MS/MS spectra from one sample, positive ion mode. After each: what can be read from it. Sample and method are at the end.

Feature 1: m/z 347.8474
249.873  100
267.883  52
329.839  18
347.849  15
Reads as inorganic or metal-containing ion. Eluted at 434 s.

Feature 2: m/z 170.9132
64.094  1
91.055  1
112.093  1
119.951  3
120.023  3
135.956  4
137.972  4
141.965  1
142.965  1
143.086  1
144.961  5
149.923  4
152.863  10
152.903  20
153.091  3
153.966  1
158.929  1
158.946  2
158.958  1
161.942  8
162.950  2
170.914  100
Mass differences fit H2O to 152.903. No formula scored well. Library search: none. Eluted at 460 s.

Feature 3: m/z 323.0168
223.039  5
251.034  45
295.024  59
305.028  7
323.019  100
Tentative formulas, best first: C11H8N4O6P+ 0.08. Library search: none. Eluted at 464 s.

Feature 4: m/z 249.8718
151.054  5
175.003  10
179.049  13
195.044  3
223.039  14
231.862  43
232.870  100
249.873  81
Reads as inorganic or metal-containing ion. This scan alone may not settle the call. Eluted at 468 s.

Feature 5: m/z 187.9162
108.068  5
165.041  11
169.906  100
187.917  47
Reads as inorganic or metal-containing ion. Eluted at 474 s.

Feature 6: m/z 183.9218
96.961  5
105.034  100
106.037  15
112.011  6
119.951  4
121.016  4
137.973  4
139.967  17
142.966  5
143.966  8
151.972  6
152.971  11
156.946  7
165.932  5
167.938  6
Reads as inorganic or metal-containing ion. Eluted at 482 s.

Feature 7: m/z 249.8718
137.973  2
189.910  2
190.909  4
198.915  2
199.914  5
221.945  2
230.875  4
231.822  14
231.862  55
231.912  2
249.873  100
Reads as inorganic or metal-containing ion. This scan alone may not settle the call. Eluted at 489 s.

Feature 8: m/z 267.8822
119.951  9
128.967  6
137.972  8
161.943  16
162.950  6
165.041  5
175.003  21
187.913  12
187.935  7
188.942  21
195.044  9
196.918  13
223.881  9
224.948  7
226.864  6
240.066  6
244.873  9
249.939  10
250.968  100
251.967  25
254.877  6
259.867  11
Reads as inorganic or metal-containing ion. Eluted at 490 s.

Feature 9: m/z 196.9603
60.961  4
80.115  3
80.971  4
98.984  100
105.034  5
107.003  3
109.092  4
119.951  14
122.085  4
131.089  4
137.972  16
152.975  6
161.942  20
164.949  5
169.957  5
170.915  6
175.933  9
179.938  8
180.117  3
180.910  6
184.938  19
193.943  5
Reads as inorganic or metal-containing ion. Eluted at 495 s.

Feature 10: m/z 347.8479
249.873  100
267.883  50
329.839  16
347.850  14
Reads as inorganic or metal-containing ion. Eluted at 495 s.

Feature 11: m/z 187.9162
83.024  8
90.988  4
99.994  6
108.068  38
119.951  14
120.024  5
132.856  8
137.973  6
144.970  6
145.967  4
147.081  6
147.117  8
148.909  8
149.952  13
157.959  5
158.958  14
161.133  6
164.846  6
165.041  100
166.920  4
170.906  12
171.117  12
Reads as inorganic or metal-containing ion. This scan alone may not settle the call. Eluted at 509 s.

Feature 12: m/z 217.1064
98.961  5
111.044  7 = C6H7O2+
111.081  4
134.980  4
135.979  5
143.985  7
144.984  6
155.070  100 = C8H11O3+
173.081  45 = C8H13O4+
175.879  9
199.097  43 = C10H15O4+
Best ion formula, uncertain: C10H17O5+. The call may need more than this one scan. Eluted at 512 s.
Chance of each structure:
  bis(2-hydroxyethyl) hexanedioate, O=C(CCCCC(=O)OCCO)OCCO as [M+H-H2O]+ (9%)
  Lactone G (AA-DEG), O=C1CCCCC(=O)OCCOCCO1 as [M+H]+ (9%)
  6-[2-(2-hydroxyethoxy)ethoxy]-6-oxohexanoic acid, O=C(O)CCCCC(=O)OCCOCCO as [M+H-H2O]+ (6%)
  not listed (76%)

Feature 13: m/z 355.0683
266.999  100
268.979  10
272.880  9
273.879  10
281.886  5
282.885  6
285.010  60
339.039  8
Reads as siloxane background ion. Eluted at 515 s.

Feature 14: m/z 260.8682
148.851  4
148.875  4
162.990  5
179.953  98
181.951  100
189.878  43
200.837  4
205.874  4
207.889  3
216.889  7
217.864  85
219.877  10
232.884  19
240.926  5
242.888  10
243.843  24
Reads as inorganic or metal-containing ion. Eluted at 520 s.

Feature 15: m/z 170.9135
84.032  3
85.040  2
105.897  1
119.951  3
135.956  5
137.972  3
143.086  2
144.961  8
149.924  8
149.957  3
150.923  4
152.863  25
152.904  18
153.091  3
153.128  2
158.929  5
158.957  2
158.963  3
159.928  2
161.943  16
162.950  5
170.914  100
Mass differences fit H2O to 152.904. No formula scored well. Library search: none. Eluted at 523 s.

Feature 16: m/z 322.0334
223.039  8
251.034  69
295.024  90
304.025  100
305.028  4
Mass differences fit H2O to 304.025, HCN to 295.024. Tentative formulas, best first: C9H12N3O8S+ 0.61. If right, neutral C9H11N3O8S, [M+H]+. Assuming C9H12N3O8S+: peaks explained: 304.025 C9H10N3O7S+, 295.024 C8H11N2O8S+, 251.034 C7H11N2O6S+, 223.039 C6H11N2O5S+. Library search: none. Eluted at 529 s.

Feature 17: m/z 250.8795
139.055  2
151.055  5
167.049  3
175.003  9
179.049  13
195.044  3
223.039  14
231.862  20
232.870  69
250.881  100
Reads as inorganic or metal-containing ion. This scan alone may not settle the call. Eluted at 533 s.

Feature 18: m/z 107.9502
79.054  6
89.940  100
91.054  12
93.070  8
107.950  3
Mass differences fit H2O to 89.940. No formula scored well. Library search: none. Eluted at 538 s.

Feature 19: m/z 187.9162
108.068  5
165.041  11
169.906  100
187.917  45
Reads as inorganic or metal-containing ion. Eluted at 540 s.

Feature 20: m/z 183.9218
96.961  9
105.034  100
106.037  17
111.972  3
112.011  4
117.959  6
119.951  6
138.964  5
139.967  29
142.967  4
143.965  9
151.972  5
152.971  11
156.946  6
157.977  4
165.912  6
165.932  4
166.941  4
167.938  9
Reads as inorganic or metal-containing ion. Eluted at 544 s.

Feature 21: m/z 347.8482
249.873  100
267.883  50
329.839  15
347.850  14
Reads as inorganic or metal-containing ion. Eluted at 560 s.

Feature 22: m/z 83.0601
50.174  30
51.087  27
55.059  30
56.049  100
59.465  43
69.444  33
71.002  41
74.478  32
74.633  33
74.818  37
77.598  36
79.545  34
Likely formula C4H6N2 ([M+H]+, ion C4H7N2+). Some main peaks are unassigned, so the spectrum may be mixed. Eluted at 581 s.

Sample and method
Source given for the study: environmental samples
MS platform: LTQ Orbitrap Velos Pro
Treatment: DBNPA biocide
Time: day 21
Microcosm type: biotic
Setting: Laurel stream
Health: hydraulic fracturing impacted
Material: stream water
Data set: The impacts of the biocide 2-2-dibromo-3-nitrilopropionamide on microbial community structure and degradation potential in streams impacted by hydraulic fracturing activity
